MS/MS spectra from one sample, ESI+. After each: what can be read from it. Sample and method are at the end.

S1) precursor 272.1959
88.0750:10000 = C4H10NO+
44.0491:3547 = C2H6N+
128.1065:2177 = C7H14NO+
45.0329:1213 = C2H5O+
134.0937:482
Assignment: Ion formula probably C13H26N3O3+. A better scan would help confirm this. Retention 1011 s.

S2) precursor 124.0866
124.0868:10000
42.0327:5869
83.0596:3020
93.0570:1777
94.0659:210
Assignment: Ion formula C6H10N3+; adduct and structure open. A better scan would help confirm this. Retention 1040 s.

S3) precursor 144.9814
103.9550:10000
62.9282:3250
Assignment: Ion formula probably C2H7ClO3P+. A better scan would help confirm this. Some main peaks are unassigned, so the spectrum may be mixed. Retention 1016 s.

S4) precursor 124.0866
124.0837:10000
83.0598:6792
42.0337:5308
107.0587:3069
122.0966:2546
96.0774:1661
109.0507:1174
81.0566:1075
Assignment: Small ions: 83.0598 C4H7N2+, 42.0337 C2H4N+. Retention 990 s.

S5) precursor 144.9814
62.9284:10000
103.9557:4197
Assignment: Ion formula probably C2H7ClO3P+. A better scan would help confirm this. Some main peaks are unassigned, so the spectrum may be mixed. Retention 1005 s.

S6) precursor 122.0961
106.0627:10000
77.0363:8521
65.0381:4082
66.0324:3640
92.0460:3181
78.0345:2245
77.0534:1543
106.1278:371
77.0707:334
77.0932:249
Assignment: Ion formula C8H12N+; adduct and structure open. A better scan would help confirm this. Some main peaks are unassigned, so the spectrum may be mixed. Retention 999 s.

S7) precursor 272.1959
88.0754:10000 = C4H10NO+
185.1279:6245 = C9H17N2O2+ loss of C4H9NO
272.1974:6177 = precursor
230.1386:1769
228.1003:1334
88.1232:232
Assignment: Ion formula probably C13H26N3O3+. A better scan would help confirm this. Retention 1034 s.

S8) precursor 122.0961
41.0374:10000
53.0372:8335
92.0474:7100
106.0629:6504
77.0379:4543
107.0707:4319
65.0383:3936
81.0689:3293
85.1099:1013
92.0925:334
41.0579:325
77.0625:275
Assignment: Ion formula C8H12N+; adduct and structure open. A better scan would help confirm this. Retention 1033 s.

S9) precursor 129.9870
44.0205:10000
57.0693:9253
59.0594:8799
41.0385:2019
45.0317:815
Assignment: Unknown. Retention 1039 s.

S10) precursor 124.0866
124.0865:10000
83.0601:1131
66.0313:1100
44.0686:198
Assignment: Ion formula C6H10N3+; adduct and structure open. Retention 1025 s.

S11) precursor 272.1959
88.0756:10000 = C4H10NO+
44.0493:3342 = C2H6N+
185.1250:1793
45.0320:1636
112.9768:1235
255.1771:955
109.0259:506
70.0644:461 = C4H8N+
109.1125:330
69.0780:283
178.0355:261
Assignment: Ion formula probably C13H26N3O3+. A better scan would help confirm this. Retention 1020 s.

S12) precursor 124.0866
42.0332:10000 = C2H4N+ loss of C4H6N2
67.0528:3347
51.0228:2264 = C4H3+ loss of C2H7N3
Assignment: C6H10N3+; most likely C6H9N3 as [M+H]+. No structure assigned. Retention 1028 s.
Chance of each structure for C6H9N3 [M+H]+: 4-cyclobutyl-4H-triazole, C1=NN=NC1C1CCC1, p=12% | 4,7-dimethyl-2,3,4-triazabicyclo[3.2.0]hepta-2,6-diene, CC1=CC2C1N=NN2C, p=7% | 4,5,6,7-tetrahydro-2H-benzotriazole, C1CCc2n[nH]nc2C1, p=7% | 2-(azidomethyl)penta-1,4-diene, C=CCC(=C)CN=[N+]=[N-], p=3% | other, p=71%

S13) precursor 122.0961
66.0457:10000
53.0384:9375 = C4H5+ loss of C4H7N
77.0376:9233 = C6H5+ loss of C2H7N
80.0487:8477 = C5H6N+ loss of C3H6
65.0382:7646 = C5H5+ loss of C3H7N
66.0337:6074 = C4H4N+ loss of C4H8
79.0533:5156 = C6H7+ loss of C2H5N
106.0627:3279
65.0688:472
Assignment: Ion formula C8H12N+; adduct and structure open. Retention 1027 s.

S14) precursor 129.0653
42.0328:10000 = C2H4N+ loss of C3H5NO2
59.0593:3074 = C2H7N2+ loss of C3H2O2
60.0433:1862 = C2H6NO+ loss of C3H3NO
43.0164:757
95.9009:493
83.0599:336
56.0578:321
Assignment: Ion formula probably C5H9N2O2+. Retention 1018 s.
Chance of each structure: CC(=O)NCC(N)C(=O)O as [M+H-H2O]+, p=9% | N-(2-oxoazetidin-3-yl)acetamide, CC(=O)NC1CNC1=O as [M+H]+, p=4% | other, p=87%

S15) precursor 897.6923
897.6963:10000 = precursor
619.4723:3208 = C41H63O4+
121.1030:2010
479.9999:1632
161.1321:1027 = C12H17+
613.5496:906 = C39H74NaO3+
197.0820:780
151.1017:778
617.5101:655
621.2855:510
617.4554:319
348.9929:316
597.4870:300
121.1285:255
Assignment: Ion formula probably C57H94NaO6+. Retention 1038 s.

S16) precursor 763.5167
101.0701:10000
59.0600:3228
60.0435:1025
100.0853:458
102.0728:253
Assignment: Small ions: 101.0701 C4H9N2O+, 60.0435 C2H6NO+, 59.0600 C2H7N2+. Retention 1004 s.

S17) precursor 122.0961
122.0968:10000 = precursor
53.0369:1729
79.0541:1462 = C6H7+ loss of C2H5N
77.0386:530 = C6H5+ loss of C2H7N
107.0739:349
41.0384:265 = C3H5+ loss of C5H7N
Assignment: Ion formula C8H12N+; adduct and structure open. Likely class: Pyridines and derivatives. Retention 1029 s.

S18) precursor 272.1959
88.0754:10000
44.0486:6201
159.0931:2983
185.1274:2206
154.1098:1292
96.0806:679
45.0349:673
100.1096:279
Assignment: Ranked ion formulas (unconfirmed): C13H26N3O3+, score 0.67. Top candidate: [M+H]+ of C13H25N3O3. If C13H26N3O3+: peaks explained: 185.1274 C9H17N2O2+, 96.0806 C6H10N+, 88.0754 C4H10NO+, 44.0486 C2H6N+. Retention 994 s.

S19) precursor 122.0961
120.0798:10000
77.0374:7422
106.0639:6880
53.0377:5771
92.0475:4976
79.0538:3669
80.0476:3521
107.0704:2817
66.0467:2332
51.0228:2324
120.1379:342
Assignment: Ion formula C8H12N+; adduct and structure open. A better scan would help confirm this. Retention 1022 s.

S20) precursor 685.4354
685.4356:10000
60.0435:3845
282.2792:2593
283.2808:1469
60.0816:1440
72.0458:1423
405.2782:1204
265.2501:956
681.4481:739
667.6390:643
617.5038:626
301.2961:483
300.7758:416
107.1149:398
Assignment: Ion formula probably C42H63NaO4P+. This ion alone may not settle the call. Retention 986 s.

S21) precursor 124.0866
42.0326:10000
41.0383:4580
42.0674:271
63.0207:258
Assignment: C6H10N3+; most likely C6H9N3 as [M+H]+. No structure assigned. Retention 1012 s.

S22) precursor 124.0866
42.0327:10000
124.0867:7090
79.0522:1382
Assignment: Ion formula probably C6H10N3+. Retention 1025 s.

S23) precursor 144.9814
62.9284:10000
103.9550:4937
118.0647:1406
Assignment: Ion formula probably C2H7ClO3P+. A better scan would help confirm this. Some main peaks are unassigned, so the spectrum may be mixed. Retention 1012 s.

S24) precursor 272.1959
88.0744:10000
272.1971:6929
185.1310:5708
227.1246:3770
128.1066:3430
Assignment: Ion formula probably C13H26N3O3+. A better scan would help confirm this. Retention 1014 s.

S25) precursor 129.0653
42.0328:10000 = C2H4N+ loss of C3H5NO2
43.0168:9121 = C2H3O+ loss of C3H6N2O
60.0441:6094 = C2H6NO+ loss of C3H3NO
59.0596:3533 = C2H7N2+ loss of C3H2O2
43.0412:204
Assignment: Ion formula C5H9N2O2+; adduct and structure open. A better scan would help confirm this. Retention 1031 s.

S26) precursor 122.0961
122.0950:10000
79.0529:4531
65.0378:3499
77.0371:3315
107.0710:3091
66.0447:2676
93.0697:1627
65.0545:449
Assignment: Ion formula C8H12N+; adduct and structure open. Retention 1033 s.

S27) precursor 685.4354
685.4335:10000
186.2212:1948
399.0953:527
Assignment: Ion formula C42H63NaO4P+; adduct and structure open. This ion alone may not settle the call. Retention 1008 s.

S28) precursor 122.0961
92.0498:10000 = C6H6N+ loss of C2H6
77.0382:9214 = C6H5+ loss of C2H7N
41.0390:7539 = C3H5+ loss of C5H7N
107.0719:4824 = C7H9N+•
53.0374:3445
106.0594:2629
66.0454:2184
79.0539:1855 = C6H7+ loss of C2H5N
51.0224:1472 = C4H3+ loss of C4H9N
77.0654:526
92.0885:376
Assignment: C8H12N+; most likely C8H11N as [M+H]+. No structure assigned. Likely class: Pyridines and derivatives. A better scan would help confirm this. Retention 1029 s.
Chance of each structure for C8H11N [M+H]+: 2,4,6-Trimethylpyridine, Cc1cc(C)nc(C)c1, p=28% | 2,3,5-Trimethylpyridine, Cc1cnc(C)c(C)c1, p=8% | 2,3,6-trimethylpyridine, Cc1ccc(C)c(C)n1, p=8% | 2,4,5-trimethylpyridine, Cc1cc(C)c(C)cn1, p=3% | other, p=53%

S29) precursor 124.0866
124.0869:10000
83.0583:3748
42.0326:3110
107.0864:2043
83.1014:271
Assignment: Ion formula C6H10N3+; adduct and structure open. Retention 1009 s.

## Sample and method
Organism or sample type: Aspergillus section Flavi
Instrument: Agilent Quadrupole Time-of-Flight LC/MS
This injection: extract: isopropanol:ethyl acetate (1:3) with 1% formic acid; medium: Czapek yeast agar (CYA); time: 7 days; material: agar culture plugs
Dataset: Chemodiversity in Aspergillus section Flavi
